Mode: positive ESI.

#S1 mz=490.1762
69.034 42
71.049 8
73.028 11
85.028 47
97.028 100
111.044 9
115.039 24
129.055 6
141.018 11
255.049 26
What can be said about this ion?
[M+NH4]+ of C17H28O15; a weak lead is CC1OC(OC2C(OC3C(O)OC(C(=O)O)C(O)C3O)OCC(O)C2O)C(O)C(O)C1O or something close to it. Likely class: Organooxygen compounds. (p = 0.51). tR 93 s.
Assigned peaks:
  m/z 255.049 C11H11O7+
  m/z 141.018 C6H5O4+
  m/z 129.055 C6H9O3+
  m/z 115.039 C5H7O3+
  m/z 111.044 C6H7O2+
  m/z 97.028 C5H5O2+
  m/z 85.028 C4H5O2+
  m/z 73.028 C3H5O2+
  m/z 71.049 C4H7O+
  m/z 69.034 C4H5O+
Structure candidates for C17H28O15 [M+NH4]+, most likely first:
  CC1OC(OC2C(OC3C(C(=O)O)OC(O)C(O)C3O)OCC(O)C2O)C(O)C(O)C1O: 0.07
  CC1OC(OC2C(OC3C(O)OC(C(=O)O)C(O)C3O)OCC(O)C2O)C(O)C(O)C1O: 0.07
  CC1OC(OC2C(OC3C(O)C(O)OC(C(=O)O)C3O)OCC(O)C2O)C(O)C(O)C1O: 0.06
  none of these: 0.80

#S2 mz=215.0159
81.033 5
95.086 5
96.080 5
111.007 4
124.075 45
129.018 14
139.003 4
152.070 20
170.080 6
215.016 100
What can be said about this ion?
Composition C6H8NaO7+; not identified further. Another ion of the same compound would help confirm this. tR 111 s.

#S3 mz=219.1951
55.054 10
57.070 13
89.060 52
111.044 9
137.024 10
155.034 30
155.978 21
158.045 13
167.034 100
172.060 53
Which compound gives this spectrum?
Best ion formula, uncertain: C12H27O3+. Some main peaks are unassigned, so the spectrum may be mixed. tR 115 s.

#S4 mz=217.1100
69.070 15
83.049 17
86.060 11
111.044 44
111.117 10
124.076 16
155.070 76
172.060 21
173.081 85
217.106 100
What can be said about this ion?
Small ions: 111.117 C8H15+, 86.060 C4H8NO+, 69.070 C5H9+. Formula: undetermined. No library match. tR 112 s.

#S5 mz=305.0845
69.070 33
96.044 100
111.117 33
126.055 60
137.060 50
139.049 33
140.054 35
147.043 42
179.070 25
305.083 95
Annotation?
Small ions: 69.070 C5H9+. Formula: undetermined. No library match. tR 96 s.

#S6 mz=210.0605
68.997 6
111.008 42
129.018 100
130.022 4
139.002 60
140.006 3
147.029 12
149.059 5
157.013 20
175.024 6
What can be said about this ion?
[M+NH4]+ of C6H8O7, probably Citric acid, O=C(O)CC(O)(CC(=O)O)C(=O)O. Likely class: Carboxylic acids and derivatives. (p = 0.83). tR 99 s.
Assigned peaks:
  m/z 175.024 C6H7O6+ (loss of H2O + NH3)
  m/z 157.013 C6H5O5+ (loss of 2 H2O + NH3)
  m/z 147.029 C5H7O5+ (loss of CH5NO2)
  m/z 129.018 C5H5O4+ (loss of CH7NO3)
  m/z 111.008 C5H3O3+ (loss of CH9NO4)
  m/z 68.997 C3HO2+ (loss of C3H11NO5)
Structure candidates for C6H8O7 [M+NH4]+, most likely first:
  Citric acid, O=C(O)CC(O)(CC(=O)O)C(=O)O: 0.83
  none of these: 0.17

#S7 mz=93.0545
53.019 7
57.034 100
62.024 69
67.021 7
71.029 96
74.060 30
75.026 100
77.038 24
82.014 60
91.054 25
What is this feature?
[M+H]+ of C3H8O3; best candidate, uncertain: Glycerol, OCC(O)CO. Some main peaks are unassigned, so the spectrum may be mixed. tR 94 s.

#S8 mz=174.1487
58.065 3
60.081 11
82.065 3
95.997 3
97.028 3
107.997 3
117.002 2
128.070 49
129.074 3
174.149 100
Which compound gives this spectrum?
Best ion formula, uncertain: C9H20NO2+. tR 94 s.

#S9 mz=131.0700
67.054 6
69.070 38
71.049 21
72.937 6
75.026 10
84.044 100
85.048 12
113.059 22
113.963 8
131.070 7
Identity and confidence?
Composition C6H11O3+; not identified further. Possibly formed in the source. tR 108 s.

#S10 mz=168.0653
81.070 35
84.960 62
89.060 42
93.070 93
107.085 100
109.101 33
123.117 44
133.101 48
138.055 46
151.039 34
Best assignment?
Best ion formula, uncertain: C8H10NO3+. tR 115 s.

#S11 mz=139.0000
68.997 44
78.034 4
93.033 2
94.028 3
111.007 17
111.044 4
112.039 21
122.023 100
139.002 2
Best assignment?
Best ion formula, uncertain: C6H3O4+. Some main peaks are unassigned, so the spectrum may be mixed. tR 104 s.

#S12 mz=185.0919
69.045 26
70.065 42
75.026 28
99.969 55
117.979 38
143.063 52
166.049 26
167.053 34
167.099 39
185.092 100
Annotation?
Best ion formula, uncertain: C8H13N2O3+. This spectrum alone may not be enough to confirm it. tR 99 s.

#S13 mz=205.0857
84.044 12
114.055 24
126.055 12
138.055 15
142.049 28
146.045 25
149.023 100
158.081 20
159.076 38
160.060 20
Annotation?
Best ion formula, uncertain: C12H13O3+. Some main peaks are unassigned, so the spectrum may be mixed. tR 100 s.

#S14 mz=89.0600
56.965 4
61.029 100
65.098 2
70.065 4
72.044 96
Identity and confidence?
C4H9O2+; most likely C4H8O2 as [M+H]+. No structure assigned. (p = 0.84). tR 104 s.
Assigned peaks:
  m/z 61.029 C2H5O2+ (loss of C2H4)
Structure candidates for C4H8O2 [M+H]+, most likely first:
  Ethyl acetate, CCOC(C)=O: 0.28
  none of these: 0.72

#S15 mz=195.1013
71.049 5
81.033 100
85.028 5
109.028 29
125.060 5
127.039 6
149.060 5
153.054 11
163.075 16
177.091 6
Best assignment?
C11H15O3+; most likely C11H14O3 as [M+H]+. No structure assigned. (p = 0.77). tR 95 s.
Assigned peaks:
  m/z 177.091 C11H13O2+ (loss of H2O)
  m/z 163.075 C10H11O2+ (loss of CH4O)
  m/z 153.054 C8H9O3+ (loss of C3H6)
  m/z 149.060 C9H9O2+ (loss of C2H6O)
  m/z 127.039 C6H7O3+ (loss of C5H8)
  m/z 125.060 C7H9O2+ (loss of C4H6O)
  m/z 109.028 C6H5O2+ (loss of C5H10O)
  m/z 85.028 C4H5O2+ (loss of C7H10O)
  m/z 81.033 C5H5O+ (loss of C6H10O2)
  m/z 71.049 C4H7O+ (loss of C7H8O2)

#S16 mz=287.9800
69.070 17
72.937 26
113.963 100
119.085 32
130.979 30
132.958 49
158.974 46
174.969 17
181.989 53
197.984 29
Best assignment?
Likely inorganic or metal-containing ion. (p = 0.80). tR 113 s.

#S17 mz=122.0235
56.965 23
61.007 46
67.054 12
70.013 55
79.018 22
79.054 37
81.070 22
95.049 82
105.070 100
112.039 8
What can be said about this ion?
Composition C6H4NO2+; not identified further. Some main peaks are unassigned, so the spectrum may be mixed. tR 96 s.

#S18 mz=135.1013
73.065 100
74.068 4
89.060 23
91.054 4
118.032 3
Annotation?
[M+H]+ of C6H14O3, probably 2-(2-Ethoxyethoxy)ethanol, CCOCCOCCO. Likely class: Organooxygen compounds. (p = 0.80). tR 97 s.
Assigned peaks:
  m/z 89.060 C4H9O2+ (loss of C2H6O)
  m/z 73.065 C4H9O+ from *CCOCC
Structure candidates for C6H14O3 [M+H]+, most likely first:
  2-(2-Ethoxyethoxy)ethanol, CCOCCOCCO: 0.80
  none of these: 0.20

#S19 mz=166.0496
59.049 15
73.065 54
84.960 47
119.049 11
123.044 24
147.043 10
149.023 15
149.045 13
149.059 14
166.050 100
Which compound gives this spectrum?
Losses from the precursor: NH3 to 149.023, HNCO to 123.044. Small ions: 59.049 C3H7O+. Formula: undetermined. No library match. tR 98 s.

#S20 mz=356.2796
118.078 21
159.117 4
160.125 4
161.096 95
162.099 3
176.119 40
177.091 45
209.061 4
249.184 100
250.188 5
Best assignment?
Best ion formula, uncertain: C20H38NO4+. (p = 0.78). tR 104 s.
Assigned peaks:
  m/z 177.091 C11H13O2+ (loss of C9H25NO2)
  m/z 161.096 C11H13O+ (loss of C9H25NO3)

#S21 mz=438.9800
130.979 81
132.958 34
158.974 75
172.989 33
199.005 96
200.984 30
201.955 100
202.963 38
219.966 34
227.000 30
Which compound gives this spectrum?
Likely inorganic or metal-containing ion. (p = 0.80). tR 109 s.

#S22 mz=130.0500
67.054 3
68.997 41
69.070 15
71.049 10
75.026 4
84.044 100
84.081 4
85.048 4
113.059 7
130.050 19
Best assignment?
C5H8NO3+; most likely C5H7NO3 as [M+H]+. No structure assigned. Likely class: Carboxylic acids and derivatives. (p = 0.78). tR 108 s.
Assigned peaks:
  m/z 130.050 precursor
  m/z 84.044 C4H6NO+ (loss of CH2O2)
  m/z 71.049 C4H7O+ (loss of CHNO2)
  m/z 68.997 C3HO2+ (loss of C2H7NO)
Structure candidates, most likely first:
  Pyroglutamic acid, O=C1CCC(C(=O)O)N1 as [M+H]+: 0.29
  glutamic acid, NC(CCC(=O)O)C(=O)O as [M+H-H2O]+: 0.14
  4-hydroxy-2,3-dihydro-1H-pyrrole-2-carboxylic acid, O=C(O)C1CC(O)=CN1 as [M+H]+: 0.07
  3,4-dihydro-2H-1,4-oxazine-3-carboxylic acid, O=C(O)C1COC=CN1 as [M+H]+: 0.05
  none of these: 0.45

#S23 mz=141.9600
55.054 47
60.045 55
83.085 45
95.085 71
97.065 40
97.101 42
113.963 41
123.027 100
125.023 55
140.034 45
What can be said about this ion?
Probably not a sample metabolite as such: iron adduct ion, FeC3H4NO2+. A better scan would help confirm this. (p = 0.88). tR 109 s.

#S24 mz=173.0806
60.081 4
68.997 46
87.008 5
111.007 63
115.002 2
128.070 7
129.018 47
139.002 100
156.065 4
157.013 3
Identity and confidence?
Best ion formula, uncertain: C8H13O4+. (p = 0.79). tR 109 s.
Assigned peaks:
  m/z 129.018 C5H5O4+ (loss of C3H8)
  m/z 111.007 C5H3O3+ (loss of C3H10O)
  m/z 87.008 C3H3O3+ (loss of C5H10O)
  m/z 68.997 C3HO2+ (loss of C5H12O2)

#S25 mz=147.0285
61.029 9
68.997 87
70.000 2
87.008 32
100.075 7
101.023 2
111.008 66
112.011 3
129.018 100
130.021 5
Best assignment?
[M+H]+ of C5H6O5, probably Acetonedicarboxylic acid, O=C(O)CC(=O)CC(=O)O. (p = 0.81). tR 114 s.
Assigned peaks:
  m/z 129.018 C5H5O4+ (loss of H2O)
  m/z 111.008 C5H3O3+ (loss of 2 H2O)
  m/z 87.008 C3H3O3+ (loss of C2H4O2)
  m/z 68.997 C3HO2+ (loss of C2H6O3)
  m/z 61.029 C2H5O2+ (loss of C3H2O3)
Structure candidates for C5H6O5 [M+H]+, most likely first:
  Acetonedicarboxylic acid, O=C(O)CC(=O)CC(=O)O: 0.81
  none of these: 0.19

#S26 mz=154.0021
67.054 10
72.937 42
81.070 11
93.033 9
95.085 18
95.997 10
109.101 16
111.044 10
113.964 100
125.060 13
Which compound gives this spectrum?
Formula: undetermined. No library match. tR 93 s.

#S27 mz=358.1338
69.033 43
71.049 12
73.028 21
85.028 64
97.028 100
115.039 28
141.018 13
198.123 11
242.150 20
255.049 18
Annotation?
C12H24NO11+; most likely C12H20O11 as [M+NH4]+. No structure assigned. (p = 0.81). tR 92 s.
Assigned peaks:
  m/z 255.049 C11H11O7+ (loss of CH13NO4)
  m/z 141.018 C6H5O4+
  m/z 115.039 C5H7O3+
  m/z 97.028 C5H5O2+
  m/z 85.028 C4H5O2+
  m/z 73.028 C3H5O2+
  m/z 71.049 C4H7O+
  m/z 69.033 C4H5O+

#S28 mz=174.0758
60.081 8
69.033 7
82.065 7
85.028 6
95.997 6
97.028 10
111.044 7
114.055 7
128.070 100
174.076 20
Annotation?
C7H12NO4+; most likely C7H11NO4 as [M+H]+. No structure assigned. (p = 0.83). tR 92 s.
Assigned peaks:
  m/z 174.076 precursor
  m/z 128.070 C6H10NO2+ (loss of CH2O2)
  m/z 114.055 C5H8NO2+ (loss of C2H4O2)
  m/z 111.044 C6H7O2+ (loss of CH5NO2)
  m/z 97.028 C5H5O2+ (loss of C2H7NO2)
  m/z 85.028 C4H5O2+ (loss of C3H7NO2)
  m/z 82.065 C5H8N+ (loss of C2H4O4)
  m/z 69.033 C4H5O+ (loss of C3H7NO3)
  m/z 60.081 C3H10N+ (loss of C4H2O4)

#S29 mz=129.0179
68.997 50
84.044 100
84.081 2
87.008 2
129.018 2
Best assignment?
Best ion formula, uncertain: C5H5O4+. Possibly formed in the source. Some main peaks are unassigned, so the spectrum may be mixed. tR 103 s.

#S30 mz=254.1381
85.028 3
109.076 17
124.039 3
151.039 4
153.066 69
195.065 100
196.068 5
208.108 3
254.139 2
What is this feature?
Composition C11H21NNaO4+; not identified further. Another ion of the same compound would help confirm this. Some main peaks are unassigned, so the spectrum may be mixed. tR 109 s.

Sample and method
The study covers: Bacteria, Fungi
Mass spectrometer: Q Exactive Plus
Study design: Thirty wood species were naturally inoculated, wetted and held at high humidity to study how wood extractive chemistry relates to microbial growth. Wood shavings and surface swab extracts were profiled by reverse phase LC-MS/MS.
Method: reverse phase LC-MS/MS, Q Exactive Plus
Extract: 50% methanol soak
Material: wood shavings extract
Title: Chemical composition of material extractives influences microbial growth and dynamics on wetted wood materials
